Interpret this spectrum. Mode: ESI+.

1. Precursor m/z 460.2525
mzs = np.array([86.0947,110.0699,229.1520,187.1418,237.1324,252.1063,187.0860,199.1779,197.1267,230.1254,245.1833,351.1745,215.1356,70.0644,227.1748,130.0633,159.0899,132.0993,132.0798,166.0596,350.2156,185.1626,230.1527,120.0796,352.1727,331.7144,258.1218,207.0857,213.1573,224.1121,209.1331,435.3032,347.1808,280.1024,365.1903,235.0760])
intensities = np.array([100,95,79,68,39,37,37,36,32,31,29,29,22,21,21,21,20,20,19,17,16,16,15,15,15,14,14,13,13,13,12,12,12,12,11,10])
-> By mass alone: 159.0899 C10H11N2+, 132.0798 C9H10N+, 110.0699 C5H8N3+, 86.0947 C5H12N+, 70.0644 C4H8N+. Commonly read as 159.0899 (tryptophan immonium), 110.0699 (histidine immonium), 86.0947 (leucine or isoleucine immonium), though other structures fit. RT 221 s.

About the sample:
Source: Mus musculus
MS platform: maXis
Study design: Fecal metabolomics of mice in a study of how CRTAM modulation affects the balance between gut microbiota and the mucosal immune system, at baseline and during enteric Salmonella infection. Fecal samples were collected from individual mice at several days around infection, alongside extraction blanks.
Run details: treatment: Salmonella infection; sex: female; method: C18 reverse phase, positive ESI, Bruker maXis Impact; extract: 50% methanol; time: day 15; material: feces; health: unhealthy (Salmonella infected)
Study: SEED - Mouse Fecal Samples
Keywords: mouse, fecal, CMI, SEED
